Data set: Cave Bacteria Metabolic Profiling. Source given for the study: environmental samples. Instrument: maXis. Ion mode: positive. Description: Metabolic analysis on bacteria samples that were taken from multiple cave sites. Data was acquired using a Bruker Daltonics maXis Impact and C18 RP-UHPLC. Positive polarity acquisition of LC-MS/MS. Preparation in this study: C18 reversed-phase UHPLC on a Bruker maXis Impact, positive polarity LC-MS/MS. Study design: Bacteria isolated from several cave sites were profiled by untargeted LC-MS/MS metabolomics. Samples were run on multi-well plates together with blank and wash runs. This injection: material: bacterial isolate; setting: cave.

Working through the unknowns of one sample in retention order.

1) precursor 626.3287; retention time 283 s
273.134  1.000
183.150  0.535 [C10H19N2O+]
211.142  0.435
301.128  0.415
326.206  0.175
274.136  0.131
302.133  0.107
398.182  0.097
360.190  0.095
102.055  0.092 [C4H8NO2+]
What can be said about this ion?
C31H44N7O7+; most likely C31H43N7O7 as [M+H]+. No structure assigned.

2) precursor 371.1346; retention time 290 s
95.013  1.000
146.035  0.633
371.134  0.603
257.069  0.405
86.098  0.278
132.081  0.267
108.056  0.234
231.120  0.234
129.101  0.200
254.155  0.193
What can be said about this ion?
Tentative formulas, best first: C18H19N4O5+ (score 0.23, explains 80%). By mass alone: 86.098 C5H12N+. Commonly read as 86.098 (leucine or isoleucine immonium), though other structures fit.

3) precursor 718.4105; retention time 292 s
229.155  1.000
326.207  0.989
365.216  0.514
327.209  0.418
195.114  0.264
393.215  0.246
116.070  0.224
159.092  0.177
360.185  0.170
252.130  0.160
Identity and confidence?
By mass alone: 116.070 C5H10NO2+.

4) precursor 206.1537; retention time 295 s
105.071  1.000 [C8H9+]
106.073  0.357
87.046  0.168
103.055  0.164 [C8H7+]
146.062  0.148
110.072  0.125
79.059  0.112
154.945  0.108
106.000  0.105
128.021  0.105
Identity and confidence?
Ion formula probably C13H20NO+.

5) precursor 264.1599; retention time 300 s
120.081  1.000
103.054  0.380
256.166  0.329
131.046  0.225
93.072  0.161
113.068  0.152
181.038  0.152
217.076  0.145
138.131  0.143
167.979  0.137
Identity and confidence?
C15H22NO3+; most likely C15H21NO3 as [M+H]+. No structure assigned. Some main peaks are unassigned, so the spectrum may be mixed.

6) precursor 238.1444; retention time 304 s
178.124  1.000 [C11H16NO+ loss of C2H4O2]
136.113  0.463 [C9H14N+]
109.064  0.251 [C7H9O+]
148.076  0.242 [C9H10NO+ loss of C4H10O2]
119.086  0.162 [C9H11+]
87.044  0.125 [C4H7O2+]
179.124  0.120
91.056  0.106 [C7H7+]
238.144  0.093 [C13H20NO3+ (precursor)]
162.091  0.090 [C10H12NO+ loss of C3H8O2]
What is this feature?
Ion formula probably C13H20NO3+.

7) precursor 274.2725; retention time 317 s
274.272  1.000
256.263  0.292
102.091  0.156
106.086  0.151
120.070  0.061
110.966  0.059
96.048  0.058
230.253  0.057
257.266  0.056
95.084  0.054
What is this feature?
Ion formula probably C16H36NO2+.

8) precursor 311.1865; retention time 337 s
209.118  1.000 [C12H17O3+]
210.120  0.220
191.110  0.182
181.125  0.180
153.056  0.120 [C8H9O3+]
192.111  0.117
154.058  0.107
219.103  0.107
237.110  0.100 [C13H17O4+ loss of C4H10O]
110.073  0.095
Which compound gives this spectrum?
Ion formula probably C17H27O5+. A better scan would help confirm this.

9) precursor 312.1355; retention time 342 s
167.061  1.000 [C11H7N2+]
185.073  0.976 [C11H9N2O+]
266.131  0.695 [C16H16N3O+ loss of CH2O2]
213.065  0.359 [C12H9N2O2+ loss of C5H9NO]
248.118  0.211 [C16H14N3+ loss of CH2O2 + H2O]
195.057  0.186 [C12H7N2O+]
168.063  0.178
181.075  0.154 [C12H9N2+]
186.076  0.151
267.135  0.103
What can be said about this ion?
Tentatively CC(C)C(NC(=O)c1cc2c(cn1)[nH]c1ccccc12)C(=O)O (C17H17N3O3, [M+H]+).
Chance of each structure for C17H17N3O3 [M+H]+: CC(C)C(NC(=O)c1cc2c(cn1)[nH]c1ccccc12)C(=O)O: 0.57; CC(C)C(NC(=O)c1nccc2c1[nH]c1ccccc12)C(=O)O (in silico): 0.05; something else: 0.38

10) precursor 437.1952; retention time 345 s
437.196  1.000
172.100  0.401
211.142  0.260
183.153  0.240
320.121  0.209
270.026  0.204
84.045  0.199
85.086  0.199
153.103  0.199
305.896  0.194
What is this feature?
Ion formula probably C24H30NaO6+. This ion alone may not settle the call.

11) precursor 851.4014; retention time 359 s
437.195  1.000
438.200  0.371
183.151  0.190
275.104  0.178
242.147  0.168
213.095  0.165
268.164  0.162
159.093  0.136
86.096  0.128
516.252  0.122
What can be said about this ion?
By mass alone: 86.096 C5H12N+.

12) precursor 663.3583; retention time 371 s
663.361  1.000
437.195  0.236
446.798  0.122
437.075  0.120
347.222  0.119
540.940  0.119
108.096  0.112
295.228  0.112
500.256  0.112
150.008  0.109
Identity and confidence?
Composition C30H56NaO14+; not identified further. This ion alone may not settle the call.

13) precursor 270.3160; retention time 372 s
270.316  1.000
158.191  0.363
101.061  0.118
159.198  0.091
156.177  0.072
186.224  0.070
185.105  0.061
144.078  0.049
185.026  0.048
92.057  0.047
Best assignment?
Ion formula probably C18H40N+.

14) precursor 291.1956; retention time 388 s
249.186  1.000 [C16H25O2+ loss of C2H2O]
233.154  0.280 [C15H21O2+ loss of C3H6O]
250.190  0.133
251.189  0.077
217.161  0.054
291.197  0.054 [C18H27O3+ (precursor)]
234.158  0.051
142.079  0.037
219.140  0.035
173.092  0.035
Identity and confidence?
Composition C18H27O3+; not identified further. A better scan would help confirm this.

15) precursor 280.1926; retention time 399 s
224.131  1.000 [C12H18NO3+ loss of C4H8]
167.086  0.299 [C13H11+]
195.087  0.272
280.192  0.266 [C16H26NO3+ (precursor)]
177.069  0.258
152.109  0.251 [C9H14NO+]
225.133  0.248
176.062  0.179
109.103  0.134 [C8H13+]
201.051  0.132
Annotation?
Ion formula probably C16H26NO3+.

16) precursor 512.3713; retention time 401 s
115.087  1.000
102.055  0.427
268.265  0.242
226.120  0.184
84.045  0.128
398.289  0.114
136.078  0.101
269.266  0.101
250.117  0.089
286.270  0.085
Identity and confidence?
By mass alone: 115.087 C5H11N2O+, 102.055 C4H8NO2+.

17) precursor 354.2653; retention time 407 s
182.120  1.000
200.128  0.674 [C10H18NO3+]
312.254  0.320 [C18H34NO3+ loss of C2H2O]
137.097  0.247 [C9H13O+]
154.125  0.188
224.127  0.161 [C12H18NO3+]
119.086  0.142 [C9H11+]
294.243  0.138 [C18H32NO2+ loss of C2H4O2]
178.124  0.124 [C11H16NO+]
183.100  0.122 [C10H15O3+]
Identity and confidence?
Composition C20H36NO4+; not identified further.

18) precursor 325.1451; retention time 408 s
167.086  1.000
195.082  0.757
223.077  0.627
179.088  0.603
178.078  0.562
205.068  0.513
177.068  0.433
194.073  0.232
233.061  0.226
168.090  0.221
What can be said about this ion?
C20H21O4+; most likely C20H20O4 as [M+H]+. No structure assigned.

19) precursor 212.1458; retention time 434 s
120.081  1.000 [C8H10N+ loss of C7H8]
212.146  0.463
154.076  0.214
170.098  0.171 [C12H12N+ loss of C3H6]
169.089  0.154
93.058  0.141
171.103  0.141
135.103  0.125
127.086  0.113
107.092  0.092
What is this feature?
C15H18N+; most likely C15H17N as [M+H]+. No structure assigned. A better scan would help confirm this.

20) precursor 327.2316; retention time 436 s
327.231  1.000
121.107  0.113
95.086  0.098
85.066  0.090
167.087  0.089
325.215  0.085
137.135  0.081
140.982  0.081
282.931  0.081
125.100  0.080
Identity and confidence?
Ion formula probably C22H31O2+. A better scan would help confirm this.

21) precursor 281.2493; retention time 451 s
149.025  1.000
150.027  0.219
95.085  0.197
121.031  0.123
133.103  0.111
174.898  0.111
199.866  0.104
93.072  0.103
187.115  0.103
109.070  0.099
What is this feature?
Ion formula probably C18H33O2+. A better scan would help confirm this. Some main peaks are unassigned, so the spectrum may be mixed.

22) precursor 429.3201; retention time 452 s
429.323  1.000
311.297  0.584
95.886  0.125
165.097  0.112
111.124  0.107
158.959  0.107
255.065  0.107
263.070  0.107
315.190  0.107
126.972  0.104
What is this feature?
No confident match or formula.

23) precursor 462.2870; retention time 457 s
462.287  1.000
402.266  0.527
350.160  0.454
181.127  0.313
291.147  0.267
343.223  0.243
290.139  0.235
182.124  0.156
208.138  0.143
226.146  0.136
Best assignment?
Mass differences fit C2H4O2 to 402.266.

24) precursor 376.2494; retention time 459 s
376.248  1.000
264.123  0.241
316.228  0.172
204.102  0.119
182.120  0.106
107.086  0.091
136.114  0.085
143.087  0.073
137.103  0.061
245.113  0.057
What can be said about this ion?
Ion formula probably C22H34NO4+.

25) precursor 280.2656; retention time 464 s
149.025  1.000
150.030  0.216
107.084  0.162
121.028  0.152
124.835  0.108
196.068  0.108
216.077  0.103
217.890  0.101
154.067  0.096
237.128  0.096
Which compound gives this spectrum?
Unknown.

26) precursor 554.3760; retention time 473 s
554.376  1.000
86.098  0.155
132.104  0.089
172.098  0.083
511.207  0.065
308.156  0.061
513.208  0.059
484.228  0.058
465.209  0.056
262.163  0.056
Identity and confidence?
By mass alone: 86.098 C5H12N+. Commonly read as 86.098 (leucine or isoleucine immonium), though other structures fit.

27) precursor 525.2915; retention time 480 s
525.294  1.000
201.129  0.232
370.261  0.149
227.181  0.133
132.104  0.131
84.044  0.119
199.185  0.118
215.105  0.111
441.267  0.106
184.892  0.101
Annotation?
By mass alone: 132.104 C6H14NO2+.

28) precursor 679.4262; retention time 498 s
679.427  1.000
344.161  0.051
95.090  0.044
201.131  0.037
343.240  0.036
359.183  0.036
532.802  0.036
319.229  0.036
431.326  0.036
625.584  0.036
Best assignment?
Ion formula probably C39H60NaO8+. This ion alone may not settle the call.

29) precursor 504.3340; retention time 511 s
504.334  1.000 [C27H47NNaO6+ (precursor)]
444.311  0.312
236.132  0.286
392.209  0.227 [C19H31NNaO6+]
254.140  0.183 [C13H20NO4+]
249.113  0.141
237.142  0.141
216.099  0.136 [C11H15NNaO2+]
190.126  0.097
332.188  0.095
What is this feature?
C27H47NNaO6+; most likely C27H47NO6 as [M+Na]+. No structure assigned. A better scan would help confirm this.

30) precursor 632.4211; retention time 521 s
632.418  1.000 [C34H59NNaO8+ (precursor)]
572.394  0.559 [C32H55NNaO6+ loss of C2H4O2]
460.275  0.454
573.401  0.250
389.254  0.173
520.289  0.166 [C26H43NNaO8+]
253.107  0.150
505.334  0.134
461.267  0.131
447.287  0.123
What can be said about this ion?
Ion formula probably C34H59NNaO8+. A better scan would help confirm this.

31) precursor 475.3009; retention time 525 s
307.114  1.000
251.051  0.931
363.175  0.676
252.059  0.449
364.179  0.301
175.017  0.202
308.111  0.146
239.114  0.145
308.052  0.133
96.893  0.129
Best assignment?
Ion formula probably C28H44O4P+. A better scan would help confirm this.

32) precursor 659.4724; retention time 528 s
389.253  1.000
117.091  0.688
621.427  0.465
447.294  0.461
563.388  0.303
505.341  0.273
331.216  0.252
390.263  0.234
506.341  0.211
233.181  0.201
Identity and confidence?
Unassigned.

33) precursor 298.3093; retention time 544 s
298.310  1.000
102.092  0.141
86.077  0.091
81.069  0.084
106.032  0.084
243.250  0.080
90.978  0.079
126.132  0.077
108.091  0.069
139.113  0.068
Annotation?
Ion formula probably C19H40NO+.

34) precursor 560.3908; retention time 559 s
560.394  1.000 [C31H55NNaO6+ (precursor)]
448.268  0.274 [C23H39NNaO6+]
236.128  0.223
181.121  0.188
449.270  0.151
237.131  0.132 [C10H21O6+]
500.368  0.132 [C29H51NNaO4+ loss of C2H4O2]
276.117  0.119
178.091  0.113
197.083  0.109
Best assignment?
Ion formula probably C31H55NNaO6+. A better scan would help confirm this.
